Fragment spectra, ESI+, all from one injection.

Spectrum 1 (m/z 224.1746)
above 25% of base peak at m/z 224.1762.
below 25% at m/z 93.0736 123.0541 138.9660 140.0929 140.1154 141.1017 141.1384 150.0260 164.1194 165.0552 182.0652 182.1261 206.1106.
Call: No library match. No confident formula. Fragments with one fitting formula: 141.1384 C8H17N2+. Retention time: 6 s.

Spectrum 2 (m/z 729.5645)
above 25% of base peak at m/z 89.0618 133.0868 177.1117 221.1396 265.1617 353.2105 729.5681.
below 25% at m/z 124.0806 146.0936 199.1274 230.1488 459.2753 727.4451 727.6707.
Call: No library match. No confident formula. Fragments with one fitting formula: 133.0868 C6H13O3+. Possible markers: 133.0868 (polyethylene glycol unit). Retention time: 18 s.

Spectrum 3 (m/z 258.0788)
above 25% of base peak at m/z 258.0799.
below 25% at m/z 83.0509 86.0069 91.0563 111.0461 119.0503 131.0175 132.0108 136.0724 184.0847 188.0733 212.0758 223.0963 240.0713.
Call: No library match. No confident formula. Retention time: 19 s.

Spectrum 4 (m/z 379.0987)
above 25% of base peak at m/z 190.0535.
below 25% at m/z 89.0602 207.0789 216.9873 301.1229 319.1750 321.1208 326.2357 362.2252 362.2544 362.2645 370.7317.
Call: Possibly a dimer of the ion at 190.0535. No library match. Ranked ion formulas (unconfirmed): C17H20ClN4O2S+ (62% of fragment height). Retention time: 20 s.

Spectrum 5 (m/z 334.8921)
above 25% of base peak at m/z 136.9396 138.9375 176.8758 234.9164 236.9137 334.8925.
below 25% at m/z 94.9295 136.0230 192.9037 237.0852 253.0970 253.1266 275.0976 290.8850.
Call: Reads as inorganic or metal-containing ion. Confidence 0.80. Retention time: 25 s.

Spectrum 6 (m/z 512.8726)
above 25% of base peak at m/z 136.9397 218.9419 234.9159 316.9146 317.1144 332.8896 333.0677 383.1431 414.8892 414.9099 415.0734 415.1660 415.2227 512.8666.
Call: Reads as inorganic or metal-containing ion. A better scan would help confirm this. Confidence 0.67. Retention time: 26 s.

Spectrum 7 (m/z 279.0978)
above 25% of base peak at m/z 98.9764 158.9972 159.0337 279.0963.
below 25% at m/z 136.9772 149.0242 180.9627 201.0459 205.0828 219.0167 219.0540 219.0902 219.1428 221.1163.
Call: Reads as calcium adduct ion (CaC10H20N2O3Na+). Confidence 0.55. Retention time: 27 s.

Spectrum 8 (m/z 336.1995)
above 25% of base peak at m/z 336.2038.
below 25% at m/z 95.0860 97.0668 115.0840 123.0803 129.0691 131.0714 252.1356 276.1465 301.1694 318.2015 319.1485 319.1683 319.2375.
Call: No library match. Ranked ion formulas (unconfirmed): C15H30NO7+ (51% of fragment height). Fragments with one fitting formula: 95.0860 C7H11+. Retention time: 30 s.

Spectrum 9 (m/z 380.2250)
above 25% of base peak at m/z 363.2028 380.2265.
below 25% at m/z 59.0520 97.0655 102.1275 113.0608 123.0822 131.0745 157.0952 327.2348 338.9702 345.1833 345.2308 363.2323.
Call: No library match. No confident formula. Fragments with one fitting formula: 113.0608 C6H9O2+, 102.1275 C6H16N+, 97.0655 C6H9O+. Retention time: 30 s.

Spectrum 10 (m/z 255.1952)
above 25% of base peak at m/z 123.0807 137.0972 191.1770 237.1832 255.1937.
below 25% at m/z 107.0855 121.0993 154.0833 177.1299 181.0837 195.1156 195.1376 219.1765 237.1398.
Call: Composition C15H27O3+; not identified further. Retention time: 32 s.

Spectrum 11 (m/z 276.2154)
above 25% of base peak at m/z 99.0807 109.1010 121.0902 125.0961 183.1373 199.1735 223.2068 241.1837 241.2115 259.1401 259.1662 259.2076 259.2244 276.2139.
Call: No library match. No confident formula. Retention time: 35 s.

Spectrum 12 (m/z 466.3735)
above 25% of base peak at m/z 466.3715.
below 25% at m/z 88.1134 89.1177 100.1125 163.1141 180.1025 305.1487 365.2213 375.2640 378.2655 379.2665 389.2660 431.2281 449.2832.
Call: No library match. No confident formula. Fragments with one fitting formula: 100.1125 C6H14N+, 88.1134 C5H14N+. Retention time: 36 s.

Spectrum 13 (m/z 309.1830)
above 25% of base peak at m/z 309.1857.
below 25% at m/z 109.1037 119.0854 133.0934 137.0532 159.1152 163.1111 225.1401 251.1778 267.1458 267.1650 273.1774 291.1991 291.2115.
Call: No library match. No confident formula. Fragments with one fitting formula: 119.0854 C9H11+. Retention time: 43 s.

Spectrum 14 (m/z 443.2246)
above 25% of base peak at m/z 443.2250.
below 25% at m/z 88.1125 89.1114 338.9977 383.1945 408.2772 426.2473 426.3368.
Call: Ion formula probably C21H32N4NaO5+. Another ion of the same compound would help confirm this. Retention time: 46 s.

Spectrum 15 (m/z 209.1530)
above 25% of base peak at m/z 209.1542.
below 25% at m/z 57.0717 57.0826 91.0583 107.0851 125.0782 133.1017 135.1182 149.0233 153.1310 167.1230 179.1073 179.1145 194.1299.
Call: Composition C13H21O2+; not identified further. Retention time: 48 s.

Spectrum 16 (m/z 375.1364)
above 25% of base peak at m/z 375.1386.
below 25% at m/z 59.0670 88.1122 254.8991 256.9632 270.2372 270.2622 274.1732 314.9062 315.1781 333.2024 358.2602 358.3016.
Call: Ion formula probably C22H24KO3+. Another ion of the same compound would help confirm this. Retention time: 48 s.

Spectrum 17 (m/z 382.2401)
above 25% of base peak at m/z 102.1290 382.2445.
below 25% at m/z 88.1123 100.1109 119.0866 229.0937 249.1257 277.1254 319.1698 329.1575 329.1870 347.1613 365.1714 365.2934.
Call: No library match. No confident formula. Fragments with one fitting formula: 119.0866 C9H11+, 102.1290 C6H16N+, 100.1109 C6H14N+, 88.1123 C5H14N+. Retention time: 48 s.

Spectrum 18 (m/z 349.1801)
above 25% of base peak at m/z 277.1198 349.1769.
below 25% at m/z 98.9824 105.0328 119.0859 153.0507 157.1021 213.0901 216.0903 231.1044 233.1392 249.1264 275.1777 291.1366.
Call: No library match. No confident formula. Fragments with one fitting formula: 157.1021 C12H13+, 119.0859 C9H11+. Retention time: 51 s.

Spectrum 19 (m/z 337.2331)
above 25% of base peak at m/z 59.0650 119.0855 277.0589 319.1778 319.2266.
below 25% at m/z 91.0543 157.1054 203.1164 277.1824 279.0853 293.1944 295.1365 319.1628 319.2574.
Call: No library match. No confident formula. Fragments with one fitting formula: 119.0855 C9H11+, 91.0543 C7H7+. Possible markers: 91.0543 (benzyl or tropylium). Retention time: 53 s.

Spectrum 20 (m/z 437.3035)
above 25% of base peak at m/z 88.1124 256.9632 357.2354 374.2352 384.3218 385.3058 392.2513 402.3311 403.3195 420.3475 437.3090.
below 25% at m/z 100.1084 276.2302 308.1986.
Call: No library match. No confident formula. Precursor loses H2S to 403.3195. Fragments with one fitting formula: 88.1124 C5H14N+. Retention time: 53 s.

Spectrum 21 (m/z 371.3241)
above 25% of base peak at m/z 268.2639 [C17H34NO+] 371.3254 [C21H43N2O3+ precursor].
below 25% at m/z 59.0644 88.1155 129.0545 211.2110 241.1734 251.0718 311.1849 311.2666 315.1346 335.3037 354.1702 354.2605.
Call: Ion formula probably C21H43N2O3+. Confidence 0.70. Retention time: 59 s.

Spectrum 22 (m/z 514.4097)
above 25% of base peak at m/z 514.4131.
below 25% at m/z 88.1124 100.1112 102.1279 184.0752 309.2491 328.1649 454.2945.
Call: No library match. No confident formula. Fragments with one fitting formula: 102.1279 C6H16N+, 100.1112 C6H14N+, 88.1124 C5H14N+. Retention time: 70 s.

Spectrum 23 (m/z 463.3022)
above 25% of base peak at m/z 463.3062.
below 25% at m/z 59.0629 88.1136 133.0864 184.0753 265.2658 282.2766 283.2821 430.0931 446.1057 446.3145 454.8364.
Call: Ion formula probably C25H44NaO6+. Another ion of the same compound would help confirm this. Retention time: 77 s.

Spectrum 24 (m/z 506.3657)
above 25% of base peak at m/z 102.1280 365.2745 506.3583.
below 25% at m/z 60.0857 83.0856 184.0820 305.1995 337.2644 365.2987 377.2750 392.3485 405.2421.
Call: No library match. No confident formula. Fragments with one fitting formula: 102.1280 C6H16N+, 83.0856 C6H11+. Retention time: 77 s.

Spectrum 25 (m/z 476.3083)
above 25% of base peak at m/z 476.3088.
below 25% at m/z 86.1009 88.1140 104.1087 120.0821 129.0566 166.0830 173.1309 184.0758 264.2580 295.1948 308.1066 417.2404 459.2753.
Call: Tentatively the lipid LPC O-14:0 (C22H48NO6P, [M+Na]+). Retention time: 79 s.

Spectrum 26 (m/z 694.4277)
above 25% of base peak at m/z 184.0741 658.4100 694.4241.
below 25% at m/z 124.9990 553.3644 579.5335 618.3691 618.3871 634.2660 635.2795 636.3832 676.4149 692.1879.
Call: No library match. Ranked ion formulas (unconfirmed): C34H65NO11P+ (79% of fragment height); C39H61NNaO8+ (79% of fragment height). If right, neutral C34H64NO11P, [M+H]+. Under C34H65NO11P+: peaks explained: 676.4149 C34H63NO10P+, 658.4100 C34H61NO9P+, 636.3832 C31H59NO10P+. Precursor loses 2 H2O to 658.4100. Retention time: 88 s.

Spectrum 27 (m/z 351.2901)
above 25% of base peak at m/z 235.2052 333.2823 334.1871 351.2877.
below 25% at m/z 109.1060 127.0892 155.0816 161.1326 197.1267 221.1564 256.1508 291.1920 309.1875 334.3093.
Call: Ion formula probably C22H39O3+. Retention time: 89 s.

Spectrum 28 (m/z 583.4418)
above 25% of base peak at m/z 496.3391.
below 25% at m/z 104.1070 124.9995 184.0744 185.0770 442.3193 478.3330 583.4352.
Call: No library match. Ranked ion formulas (unconfirmed): C31H59N4O6+ (100% of fragment height). Retention time: 95 s.

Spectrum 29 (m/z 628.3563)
above 25% of base peak at m/z 569.2839 [C27H47NaO9P+] 628.3600.
below 25% at m/z 86.1013 184.0738 423.3077 441.2279 [C19H38O9P+] 441.2477 445.2927 445.3549 487.3517 569.3385 610.3600 610.3984 626.3553.
Call: Tentatively the lipid PC 22:2;O (C30H56NO9P, [M+Na]+). Confidence 0.63. Retention time: 111 s.

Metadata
Organism: Mus musculus
Health: control
Genotype: db/m
Enos background: +/+
Material: kidney
Study: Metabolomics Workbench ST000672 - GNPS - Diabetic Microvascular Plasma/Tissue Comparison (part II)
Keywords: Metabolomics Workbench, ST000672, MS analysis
